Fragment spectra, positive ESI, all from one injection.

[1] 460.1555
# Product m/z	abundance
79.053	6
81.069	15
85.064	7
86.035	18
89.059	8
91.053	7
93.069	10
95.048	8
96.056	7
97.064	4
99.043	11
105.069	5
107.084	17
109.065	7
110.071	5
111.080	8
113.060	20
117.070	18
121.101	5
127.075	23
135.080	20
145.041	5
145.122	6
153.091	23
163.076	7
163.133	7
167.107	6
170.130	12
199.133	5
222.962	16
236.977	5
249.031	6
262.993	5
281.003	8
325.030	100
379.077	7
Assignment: Fragments with one fitting formula: 163.133 C8H19O3+, 153.091 C9H13O2+, 135.080 C9H11O+, 127.075 C7H11O2+, 117.070 C9H9+, 113.060 C6H9O2+, 111.080 C7H11O+, 96.056 C4H6N3+. No formula scored well. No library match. Eluted at 10.6 min.

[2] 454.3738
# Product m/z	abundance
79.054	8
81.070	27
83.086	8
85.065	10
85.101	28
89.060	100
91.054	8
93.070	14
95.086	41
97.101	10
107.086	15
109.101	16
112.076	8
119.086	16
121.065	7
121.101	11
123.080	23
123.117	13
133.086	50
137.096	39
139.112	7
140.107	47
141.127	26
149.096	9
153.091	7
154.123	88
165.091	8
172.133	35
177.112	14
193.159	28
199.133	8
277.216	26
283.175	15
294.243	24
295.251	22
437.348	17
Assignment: Losses from the precursor: NH3 to 437.348. Composition C23H52NO7+; not identified further. A better scan would help confirm this. Estimated probability 0.98. Eluted at 10.7 min.

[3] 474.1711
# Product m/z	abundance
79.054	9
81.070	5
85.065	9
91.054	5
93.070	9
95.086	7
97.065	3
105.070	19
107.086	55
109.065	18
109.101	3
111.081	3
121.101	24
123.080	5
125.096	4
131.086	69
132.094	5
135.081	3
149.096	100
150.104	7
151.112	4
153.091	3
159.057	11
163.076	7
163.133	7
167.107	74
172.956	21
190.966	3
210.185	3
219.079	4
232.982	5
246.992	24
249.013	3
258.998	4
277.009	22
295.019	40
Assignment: Fragments with one fitting formula: 167.107 C10H15O2+, 149.096 C10H13O+, 131.086 C10H11+, 121.101 C9H13+, 109.065 C7H9O+, 107.086 C8H11+, 105.070 C8H9+, 93.070 C7H9+. No formula scored well. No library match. Eluted at 10.6 min.

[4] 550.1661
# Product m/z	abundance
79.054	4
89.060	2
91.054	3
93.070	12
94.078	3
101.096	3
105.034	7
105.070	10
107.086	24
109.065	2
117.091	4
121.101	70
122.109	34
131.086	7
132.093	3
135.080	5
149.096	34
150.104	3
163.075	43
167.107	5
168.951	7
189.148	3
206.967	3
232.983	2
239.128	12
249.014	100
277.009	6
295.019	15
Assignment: Fragments with one fitting formula: 167.107 C10H15O2+, 149.096 C10H13O+, 135.080 C9H11O+, 131.086 C10H11+, 121.101 C9H13+, 107.086 C8H11+, 105.070 C8H9+, 93.070 C7H9+. No formula scored well. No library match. Eluted at 10.6 min.

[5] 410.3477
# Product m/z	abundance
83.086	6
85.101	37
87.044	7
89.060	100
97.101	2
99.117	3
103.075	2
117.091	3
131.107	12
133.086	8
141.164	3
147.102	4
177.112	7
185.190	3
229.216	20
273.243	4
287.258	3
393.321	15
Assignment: Losses from the precursor: NH3 to 393.321. [M+NH4]+ of C21H44O6; a weak lead is 2-[2-[2-[2-(2-undecoxyethoxy)ethoxy]ethoxy]ethoxy]ethanol, CCCCCCCCCCCOCCOCCOCCOCCOCCO or something close to it. Estimated probability 0.51. Eluted at 10.6 min.

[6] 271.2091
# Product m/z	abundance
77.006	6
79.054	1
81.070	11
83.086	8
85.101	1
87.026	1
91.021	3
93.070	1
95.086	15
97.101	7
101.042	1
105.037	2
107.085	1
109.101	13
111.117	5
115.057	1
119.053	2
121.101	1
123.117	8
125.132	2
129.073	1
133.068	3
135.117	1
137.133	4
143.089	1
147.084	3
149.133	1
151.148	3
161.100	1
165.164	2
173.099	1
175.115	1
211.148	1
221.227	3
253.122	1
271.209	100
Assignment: C16H31OS+; most likely C16H30OS as [M+H]+. No structure assigned. Estimated probability 0.88. Eluted at 10.6 min.

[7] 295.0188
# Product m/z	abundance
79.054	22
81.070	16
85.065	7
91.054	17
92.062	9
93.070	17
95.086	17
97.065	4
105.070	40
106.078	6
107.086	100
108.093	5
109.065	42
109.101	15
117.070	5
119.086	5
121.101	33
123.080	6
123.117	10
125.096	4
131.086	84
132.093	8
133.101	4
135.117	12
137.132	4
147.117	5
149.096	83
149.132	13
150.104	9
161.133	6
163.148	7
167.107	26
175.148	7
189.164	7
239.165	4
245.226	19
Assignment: Fragments with one fitting formula: 93.070 C7H9+, 91.054 C7H7+, 85.065 C5H9O+, 81.070 C6H9+, 79.054 C6H7+. Possible markers: 91.054 (benzyl or tropylium). No formula scored well. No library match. Eluted at 10.5 min.

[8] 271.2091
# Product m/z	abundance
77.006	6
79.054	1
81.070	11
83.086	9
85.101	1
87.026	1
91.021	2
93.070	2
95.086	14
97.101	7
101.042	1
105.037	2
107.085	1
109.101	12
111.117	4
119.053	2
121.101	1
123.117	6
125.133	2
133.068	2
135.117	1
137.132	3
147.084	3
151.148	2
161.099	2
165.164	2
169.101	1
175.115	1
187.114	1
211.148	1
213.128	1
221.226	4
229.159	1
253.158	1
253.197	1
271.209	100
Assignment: C16H31OS+; most likely C16H30OS as [M+H]+. No structure assigned. Estimated probability 0.88. Eluted at 10.7 min.

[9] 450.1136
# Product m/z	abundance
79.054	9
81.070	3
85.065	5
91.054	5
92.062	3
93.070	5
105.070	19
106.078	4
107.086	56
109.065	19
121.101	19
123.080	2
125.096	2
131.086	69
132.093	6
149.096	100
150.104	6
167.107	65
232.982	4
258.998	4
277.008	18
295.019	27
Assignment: Fragments with one fitting formula: 167.107 C10H15O2+, 149.096 C10H13O+, 131.086 C10H11+, 121.101 C9H13+, 109.065 C7H9O+, 107.086 C8H11+, 105.070 C8H9+, 79.054 C6H7+. Tentative formulas, best first: C28H17FNO4+ (95% of fragment height); C22H25ClNO5S+ (100% of fragment height). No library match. Eluted at 10.5 min.

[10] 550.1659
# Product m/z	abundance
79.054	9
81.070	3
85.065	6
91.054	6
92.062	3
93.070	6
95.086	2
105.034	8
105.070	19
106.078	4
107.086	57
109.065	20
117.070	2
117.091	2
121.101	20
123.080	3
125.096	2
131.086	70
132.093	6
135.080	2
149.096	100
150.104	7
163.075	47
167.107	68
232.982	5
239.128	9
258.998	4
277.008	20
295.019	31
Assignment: Fragments with one fitting formula: 149.096 C10H13O+, 131.086 C10H11+, 121.101 C9H13+, 109.065 C7H9O+, 107.086 C8H11+, 105.070 C8H9+, 85.065 C5H9O+, 79.054 C6H7+. Tentative formulas, best first: C20H34NNaO13P+ (100% of fragment height). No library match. Eluted at 10.8 min.

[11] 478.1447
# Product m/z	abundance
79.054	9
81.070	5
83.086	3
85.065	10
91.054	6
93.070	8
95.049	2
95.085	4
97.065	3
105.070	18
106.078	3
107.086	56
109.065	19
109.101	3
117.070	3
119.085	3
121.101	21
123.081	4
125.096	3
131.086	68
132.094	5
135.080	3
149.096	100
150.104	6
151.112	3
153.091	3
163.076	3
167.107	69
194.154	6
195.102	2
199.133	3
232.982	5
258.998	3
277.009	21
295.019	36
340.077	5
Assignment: Fragments with one fitting formula: 167.107 C10H15O2+, 149.096 C10H13O+, 131.086 C10H11+, 121.101 C9H13+, 109.065 C7H9O+, 107.086 C8H11+, 105.070 C8H9+, 85.065 C5H9O+. Tentative formulas, best first: C23H29NO6PS+ (100% of fragment height). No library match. Eluted at 10.5 min.

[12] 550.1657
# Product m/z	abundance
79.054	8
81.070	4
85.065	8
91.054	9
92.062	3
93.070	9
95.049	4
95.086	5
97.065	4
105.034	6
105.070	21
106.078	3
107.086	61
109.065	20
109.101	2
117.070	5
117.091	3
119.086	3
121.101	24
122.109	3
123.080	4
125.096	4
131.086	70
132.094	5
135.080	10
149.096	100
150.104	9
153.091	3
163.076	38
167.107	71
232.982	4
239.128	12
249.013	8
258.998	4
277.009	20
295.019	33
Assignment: Fragments with one fitting formula: 167.107 C10H15O2+, 149.096 C10H13O+, 135.080 C9H11O+, 131.086 C10H11+, 121.101 C9H13+, 109.065 C7H9O+, 107.086 C8H11+, 105.070 C8H9+. No formula scored well. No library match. Eluted at 10.7 min.

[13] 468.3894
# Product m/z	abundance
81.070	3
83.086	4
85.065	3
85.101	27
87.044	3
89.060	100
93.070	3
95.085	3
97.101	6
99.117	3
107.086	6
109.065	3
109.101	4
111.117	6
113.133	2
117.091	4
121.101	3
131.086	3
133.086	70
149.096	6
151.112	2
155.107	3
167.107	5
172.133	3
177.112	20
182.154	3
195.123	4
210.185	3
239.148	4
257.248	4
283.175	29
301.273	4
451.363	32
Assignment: Losses from the precursor: NH3 to 451.363. C24H54NO7+; most likely C24H50O7 as [M+NH4]+. No structure assigned. Estimated probability 0.80. Eluted at 10.7 min.
Structure candidates for C24H50O7 [M+NH4]+, most likely first: Hexaethylene glycol monododecyl ether, CCCCCCCCCCCCOCCOCCOCCOCCOCCOCCO (0.38); CCCCCCCCCCC(C)OCCOCCOCCOCCOCCOCCO (in silico) (0.05); other (0.57)

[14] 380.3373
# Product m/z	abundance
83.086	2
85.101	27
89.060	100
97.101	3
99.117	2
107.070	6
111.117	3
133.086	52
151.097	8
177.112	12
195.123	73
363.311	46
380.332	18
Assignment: Losses from the precursor: NH3 to 363.311. Likely 3,6,9,12-Tetraoxatetracosan-1-ol, CCCCCCCCCCCCOCCOCCOCCOCCO or a close isomer (C20H42O5, [M+NH4]+). Estimated probability 0.83. Eluted at 10.8 min.
Structure candidates for C20H42O5 [M+NH4]+, most likely first: 3,6,9,12-Tetraoxatetracosan-1-ol, CCCCCCCCCCCCOCCOCCOCCOCCO (0.83); 2-[2-[2-[2-(3-methylundecoxy)ethoxy]ethoxy]ethoxy]ethanol, CCCCCCCCC(C)CCOCCOCCOCCOCCO (0.06); other (0.11)

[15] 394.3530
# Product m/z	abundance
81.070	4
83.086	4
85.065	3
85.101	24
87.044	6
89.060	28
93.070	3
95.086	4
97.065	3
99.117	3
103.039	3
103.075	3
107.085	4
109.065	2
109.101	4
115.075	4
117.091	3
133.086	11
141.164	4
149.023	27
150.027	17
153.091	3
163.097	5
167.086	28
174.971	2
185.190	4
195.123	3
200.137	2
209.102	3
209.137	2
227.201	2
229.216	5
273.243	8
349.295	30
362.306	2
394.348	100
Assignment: Losses from the precursor: C2H7N to 349.295. Fragments with one fitting formula: 163.097 C7H15O4+, 141.164 C10H21+, 133.086 C6H13O3+, 107.085 C8H11+, 89.060 C4H9O2+, 87.044 C4H7O2+, 85.101 C6H13+, 83.086 C6H11+. Possible markers: 133.086 (polyethylene glycol unit), 89.060 (polyethylene glycol unit). No formula scored well. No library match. Eluted at 10.7 min.

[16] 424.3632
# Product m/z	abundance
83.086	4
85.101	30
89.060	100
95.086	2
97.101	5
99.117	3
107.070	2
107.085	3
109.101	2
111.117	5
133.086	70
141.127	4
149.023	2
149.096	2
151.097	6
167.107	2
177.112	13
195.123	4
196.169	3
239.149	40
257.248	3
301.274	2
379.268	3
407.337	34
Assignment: Losses from the precursor: NH3 to 407.337. Likely Laureth-5, CCCCCCCCCCCCOCCOCCOCCOCCOCCO or a close isomer (C22H46O6, [M+NH4]+). Class: Organooxygen compounds. Estimated probability 0.81. Eluted at 10.8 min.
Structure candidates for C22H46O6 [M+NH4]+, most likely first: Laureth-5, CCCCCCCCCCCCOCCOCCOCCOCCOCCO (0.81); other (0.19)

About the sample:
Source given for the study: environmental samples
Instrument: Q Exactive
Study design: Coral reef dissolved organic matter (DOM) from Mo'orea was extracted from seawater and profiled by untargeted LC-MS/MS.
Method: Q Exactive LC-MS/MS, PPL extract
Material: seawater DOM (PPL extract)
Setting: coral reef, Mo'orea
Study: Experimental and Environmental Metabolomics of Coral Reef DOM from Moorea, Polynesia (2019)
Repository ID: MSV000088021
